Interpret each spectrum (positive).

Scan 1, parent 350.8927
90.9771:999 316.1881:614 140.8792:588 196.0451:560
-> Likely inorganic or metal-containing ion. This scan alone may not settle the call. RT = 22.1 min Collision energy 25.

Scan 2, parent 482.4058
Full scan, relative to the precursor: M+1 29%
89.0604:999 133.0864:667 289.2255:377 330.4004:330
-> C25H56NO7+; most likely C25H52O7 as [M+NH4]+. No structure assigned. Likely class: Organooxygen compounds. This scan alone may not settle the call. RT = 22.1 min Collision energy 25.
Structure candidates for C25H52O7 [M+NH4]+, most likely first: CCCCCCCCCCCCCOCCOCCOCCOCCOCCOCCO, p=0.30; CCCCCCCCCCCC(C)OCCOCCOCCOCCOCCOCCO (in silico), p=0.04; CC(C)CCCCCCCCCCOCCOCCOCCOCCOCCOCCO, p=0.03; none of these, p=0.63

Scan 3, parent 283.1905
89.0604:999 265.2158:365 81.0706:312[C6H9+] 133.0855:301 135.1172:218[C10H15+]
-> Tentative composition C16H27O4+. The spectrum may be mixed. RT = 22.1 min Collision energy 25.

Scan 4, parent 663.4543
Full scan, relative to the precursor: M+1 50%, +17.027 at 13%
495.2677:999[C30H40O4P+] 580.4211:556 551.3289:551 607.3883:270 151.8675:179 495.3278:178
-> [M+H]+ of C42H63O4P, probably Tris(2,4-di-tert-butylphenyl)phosphate, CC(C)(C)c1ccc(OP(=O)(Oc2ccc(C(C)(C)C)cc2C(C)(C)C)Oc2ccc(C(C)(C)C)cc2C(C)(C)C)c(C(C)(C)C)c1. Likely class: Organic phosphoric acids and derivatives. RT = 22.1 min Collision energy 25.
Structure candidates for C42H63O4P [M+H]+, most likely first: Tris(2,4-di-tert-butylphenyl)phosphate, CC(C)(C)c1ccc(OP(=O)(Oc2ccc(C(C)(C)C)cc2C(C)(C)C)Oc2ccc(C(C)(C)C)cc2C(C)(C)C)c(C(C)(C)C)c1, p=0.76; tris(3,5-ditert-butylphenyl) phosphate, CC(C)(C)c1cc(OP(=O)(Oc2cc(C(C)(C)C)cc(C(C)(C)C)c2)Oc2cc(C(C)(C)C)cc(C(C)(C)C)c2)cc(C(C)(C)C)c1, p=0.04; none of these, p=0.20

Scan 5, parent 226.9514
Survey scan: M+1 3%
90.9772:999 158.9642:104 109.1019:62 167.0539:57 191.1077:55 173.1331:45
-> Probably not a sample metabolite as such: salt cluster ion, C3HO4F3Na3+. RT = 22.1 min Collision energy 25.

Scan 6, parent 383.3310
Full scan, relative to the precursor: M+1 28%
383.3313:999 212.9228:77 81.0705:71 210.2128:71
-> Tentative composition C27H43O+. This scan alone may not settle the call. RT = 22.1 min Collision energy 25.

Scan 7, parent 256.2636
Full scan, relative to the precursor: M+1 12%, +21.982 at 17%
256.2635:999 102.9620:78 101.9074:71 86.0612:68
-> Tentative composition C16H34NO+. RT = 22.2 min Collision energy 25.

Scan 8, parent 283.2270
89.0603:999 133.0866:596 247.2059:333[C17H27O+] 95.0862:308[C7H11+] 265.2172:293[C17H29O2+] 109.1013:251[C8H13+] 79.0625:223
-> C17H31O3+; most likely C17H30O3 as [M+H]+. No structure assigned. The spectrum may be mixed. RT = 22.2 min Collision energy 25.

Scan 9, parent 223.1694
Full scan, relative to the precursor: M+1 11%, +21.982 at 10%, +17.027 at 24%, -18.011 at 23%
223.1693:999[precursor] 164.9306:924 81.0704:757[C6H9+] 135.0804:517[C9H11O+] 139.1136:489 119.0855:450[C9H11+] 145.1016:445[C11H13+]
-> Tentative composition C14H23O2+. RT = 22.2 min Collision energy 25.
Structure candidates for C14H22O2 [M+H]+, most likely first: CC(C)C1CC=C2CCC(=O)CC2(C)C1O, p=0.12; CC1=C(C=CC(C)C)C(C)(C)CC(O)C1=O, p=0.07; none of these, p=0.81

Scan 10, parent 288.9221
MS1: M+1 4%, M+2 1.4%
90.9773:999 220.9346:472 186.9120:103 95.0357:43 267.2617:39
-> Likely inorganic or metal-containing ion. RT = 22.2 min Collision energy 25.

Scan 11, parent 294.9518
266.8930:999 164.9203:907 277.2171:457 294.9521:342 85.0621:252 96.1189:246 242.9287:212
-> Likely inorganic or metal-containing ion. This scan alone may not settle the call. The spectrum may be mixed. RT = 22.2 min Collision energy 25.

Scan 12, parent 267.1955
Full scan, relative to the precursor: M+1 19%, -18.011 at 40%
267.1959:999[precursor] 81.0705:502[C6H9+] 95.0860:466[C7H11+] 238.8982:416 167.1402:350
-> Tentative composition C16H27O3+. RT = 22.2 min Collision energy 25.

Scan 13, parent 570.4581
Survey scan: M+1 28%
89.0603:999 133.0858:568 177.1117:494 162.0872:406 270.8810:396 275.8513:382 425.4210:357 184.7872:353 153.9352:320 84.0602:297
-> Tentative composition C29H64NO9+. This scan alone may not settle the call. RT = 22.2 min Collision energy 25.

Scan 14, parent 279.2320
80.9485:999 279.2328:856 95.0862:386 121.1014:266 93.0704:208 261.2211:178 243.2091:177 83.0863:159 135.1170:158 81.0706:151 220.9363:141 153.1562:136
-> Ion formula C18H31O2+; adduct and structure open. The spectrum may be mixed. RT = 22.2 min Collision energy 25.

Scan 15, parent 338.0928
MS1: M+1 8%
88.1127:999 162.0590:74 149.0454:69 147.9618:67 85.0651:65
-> By mass alone: 149.0454 C5H9O5+, 88.1127 C5H14N+, 85.0651 C5H9O+. RT = 22.2 min Collision energy 25.

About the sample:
Organism or sample type: Homo sapiens
Mass spectrometer: Thermo Q Exactive Orbitrap
Sample: a blank or control run
Sample metadata: material: renal cancer cells; extract: methanol-chloroform lipid extraction; medium: DMEM with 10% fetal bovine serum; strain: RCC4; genotype: control shRNA (shNC); method: positive ion mode
Study: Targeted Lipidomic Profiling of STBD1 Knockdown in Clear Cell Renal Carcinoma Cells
